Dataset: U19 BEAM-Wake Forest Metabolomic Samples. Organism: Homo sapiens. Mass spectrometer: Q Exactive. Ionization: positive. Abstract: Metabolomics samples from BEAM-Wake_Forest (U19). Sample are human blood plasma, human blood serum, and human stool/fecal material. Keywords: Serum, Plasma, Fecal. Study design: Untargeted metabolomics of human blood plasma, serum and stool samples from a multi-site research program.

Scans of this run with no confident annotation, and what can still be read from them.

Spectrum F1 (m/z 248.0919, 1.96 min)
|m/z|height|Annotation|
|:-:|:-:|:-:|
|84.0445|422|C4H6NO+|
|91.0543|243|C7H7+|
|102.0552|130|C4H8NO2+|
|124.0873|251||
|130.0502|999|C5H8NO3+|
|131.0535|75||
|136.0761|220|C8H10NO+|
|137.0794|49||
|199.0974|40||
|208.9440|132||
What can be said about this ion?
Tentatively N-Phenylacetylglutamic acid, O=C(O)CCC(NC(=O)Cc1ccccc1)C(=O)O or a related isomer (C13H15NO5, [M+H-H2O]+). Confidence 0.61.
Chance of each structure for C13H15NO5 [M+H-H2O]+: N-Phenylacetylglutamic acid, O=C(O)CCC(NC(=O)Cc1ccccc1)C(=O)O: 43% | none of these: 57%

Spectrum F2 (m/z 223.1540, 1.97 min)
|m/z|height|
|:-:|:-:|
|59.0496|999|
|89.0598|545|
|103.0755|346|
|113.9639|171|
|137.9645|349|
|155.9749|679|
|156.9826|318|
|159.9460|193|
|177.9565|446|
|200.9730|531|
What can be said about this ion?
Likely formula C10H22O5 ([M+H]+, ion C10H23O5+). Some main peaks are unassigned, so the spectrum may be mixed.

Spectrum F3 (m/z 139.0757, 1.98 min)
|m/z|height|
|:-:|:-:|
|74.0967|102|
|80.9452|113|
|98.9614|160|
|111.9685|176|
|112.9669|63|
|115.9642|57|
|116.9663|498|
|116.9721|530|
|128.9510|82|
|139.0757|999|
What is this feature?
The ion is C8H11O2+. This scan alone may not settle the call. Some main peaks are unassigned, so the spectrum may be mixed.

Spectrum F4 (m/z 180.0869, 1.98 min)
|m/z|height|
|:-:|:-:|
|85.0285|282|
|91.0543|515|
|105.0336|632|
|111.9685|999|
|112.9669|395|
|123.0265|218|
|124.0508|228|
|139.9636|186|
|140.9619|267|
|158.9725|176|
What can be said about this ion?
Best ion formula, uncertain: C6H14NO5+. Some main peaks are unassigned, so the spectrum may be mixed.

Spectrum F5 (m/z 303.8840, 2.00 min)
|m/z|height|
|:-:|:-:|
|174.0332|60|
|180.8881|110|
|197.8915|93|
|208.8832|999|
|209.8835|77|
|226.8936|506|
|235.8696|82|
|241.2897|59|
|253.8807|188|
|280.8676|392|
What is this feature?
Reads as inorganic or metal-containing ion. Confidence 0.80.

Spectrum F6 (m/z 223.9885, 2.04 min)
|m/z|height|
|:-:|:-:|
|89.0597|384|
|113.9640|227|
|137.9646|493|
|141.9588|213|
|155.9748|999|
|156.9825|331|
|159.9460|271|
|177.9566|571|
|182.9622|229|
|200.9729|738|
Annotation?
Reads as inorganic or metal-containing ion. Confidence 0.80.

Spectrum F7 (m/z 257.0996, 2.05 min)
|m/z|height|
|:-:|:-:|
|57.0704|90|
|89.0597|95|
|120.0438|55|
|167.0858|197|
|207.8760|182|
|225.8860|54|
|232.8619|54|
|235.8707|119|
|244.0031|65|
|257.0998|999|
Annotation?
The ion is C10H18NaO6+. Another ion of the same compound would help confirm this.

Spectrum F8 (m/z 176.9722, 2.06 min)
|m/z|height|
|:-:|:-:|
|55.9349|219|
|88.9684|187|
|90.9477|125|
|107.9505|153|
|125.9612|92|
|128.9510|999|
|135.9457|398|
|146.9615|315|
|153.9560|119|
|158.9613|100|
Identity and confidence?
Reads as inorganic or metal-containing ion. Confidence 0.80.

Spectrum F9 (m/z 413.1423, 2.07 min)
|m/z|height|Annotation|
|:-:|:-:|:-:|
|105.9944|40||
|120.0659|91|C4H10NO3+ (piece *NC(C(=O)O)C(C)O)|
|134.0413|42||
|136.0621|999|C5H6N5+ protonated adenine|
|148.9625|39||
|162.0410|757|C6H4N5O+|
|271.7939|47||
|281.0996|691|C10H13N6O4+ (piece *n1cnc2c(NC(=O)NC(C(=O)O)C(C)O)ncnc21)|
Best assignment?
[M+H]+ of C15H20N6O8, probably N6-Threonylcarbamoyladenosine, CC(O)C(NC(=O)Nc1ncnc2c1ncn2C1OC(CO)C(O)C1O)C(=O)O. Confidence 0.76.
Chance of each structure for C15H20N6O8 [M+H]+: N6-Threonylcarbamoyladenosine, CC(O)C(NC(=O)Nc1ncnc2c1ncn2C1OC(CO)C(O)C1O)C(=O)O: 76% | none of these: 24%

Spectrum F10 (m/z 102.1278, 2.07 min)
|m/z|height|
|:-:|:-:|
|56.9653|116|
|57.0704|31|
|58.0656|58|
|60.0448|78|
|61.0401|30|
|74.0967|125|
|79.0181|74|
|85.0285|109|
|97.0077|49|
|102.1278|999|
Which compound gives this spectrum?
Likely formula C6H15N ([M+H]+, ion C6H16N+).

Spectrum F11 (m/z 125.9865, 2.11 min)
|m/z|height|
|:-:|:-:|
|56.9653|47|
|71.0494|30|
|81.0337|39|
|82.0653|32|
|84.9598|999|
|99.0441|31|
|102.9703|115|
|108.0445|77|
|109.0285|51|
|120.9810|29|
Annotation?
Reads as calcium adduct ion (CaC3H4NO2+). Confidence 0.65.

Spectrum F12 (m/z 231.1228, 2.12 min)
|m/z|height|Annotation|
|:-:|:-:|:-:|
|128.9510|200||
|131.0859|188|C10H11+|
|137.0601|169|C8H9O2+|
|149.0962|260|C10H13O+|
|152.0707|489||
|159.0804|240|C11H11O+|
|177.0912|999|C11H13O2+|
|178.0946|146||
|195.1018|235|C11H15O3+|
|213.1124|246|C11H17O4+|
Identity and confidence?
Likely formula C11H18O5 ([M+H]+, ion C11H19O5+). Confidence 0.77.

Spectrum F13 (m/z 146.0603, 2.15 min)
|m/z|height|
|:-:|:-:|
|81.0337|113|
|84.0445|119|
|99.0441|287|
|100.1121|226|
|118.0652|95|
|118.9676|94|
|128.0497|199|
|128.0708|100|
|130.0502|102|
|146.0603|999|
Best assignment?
Best ion formula, uncertain: C9H8NO+.

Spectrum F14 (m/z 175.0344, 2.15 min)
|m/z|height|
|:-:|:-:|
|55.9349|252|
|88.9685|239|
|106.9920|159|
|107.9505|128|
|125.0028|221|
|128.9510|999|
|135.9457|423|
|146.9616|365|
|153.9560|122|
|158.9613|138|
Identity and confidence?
Reads as inorganic or metal-containing ion. Confidence 0.80.

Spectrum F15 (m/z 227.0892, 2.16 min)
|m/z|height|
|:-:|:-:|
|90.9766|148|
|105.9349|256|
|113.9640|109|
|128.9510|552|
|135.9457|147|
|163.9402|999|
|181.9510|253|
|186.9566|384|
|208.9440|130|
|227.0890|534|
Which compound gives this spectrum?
Reads as inorganic or metal-containing ion. Confidence 0.80.
